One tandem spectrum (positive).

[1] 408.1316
# MAIN PEAKS [>20%]
70.0648 [C4H8N+], 255.0511 [C12H7N4O3+ (C8H11NO2 lost)], 362.1247 [C19H16N5O3+ (CH2O2 lost)], 408.1309 [C20H18N5O5+ precursor]
# OTHER PEAKS [<20%]
72.0804 [C4H10N+], 84.0441 [C4H6NO+], 84.0804 [C5H10N+], 86.0597 [C4H8NO+], 86.0960, 110.0710 [C5H8N3+], 116.0702 [C5H10NO2+], 130.0495 [C5H8NO3+], 134.0594 [C8H8NO+], 136.0753 [C8H10NO+], 138.0547 [C7H8NO2+], 140.0702 [C7H10NO2+], 143.1176, 148.0388 [C8H6NO2+], 152.0702 [C8H10NO2+], 153.0781, 156.0763 [C6H10N3O2+], 166.0495 [C8H8NO3+], 243.0873 [C12H11N4O2+ (C8H7NO3 lost)], 319.1184 [C18H15N4O2+ (C2H3NO3 lost)], 347.1020, 360.1092 [C19H14N5O3+ (CH4O2 lost)], 380.1362 [C19H18N5O4+ (CO lost)], 390.1202 [C20H16N5O4+ (H2O lost)]
Call: Ion formula probably C20H18N5O5+. Estimated probability 0.54. Eluted at 3.0 min.

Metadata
Sample origin: Burkholderia
Instrument: Orbitrap ID-X
Sample: method: Orbitrap ID-X LC-MS/MS; extract: XAD resin; medium: M9
Study: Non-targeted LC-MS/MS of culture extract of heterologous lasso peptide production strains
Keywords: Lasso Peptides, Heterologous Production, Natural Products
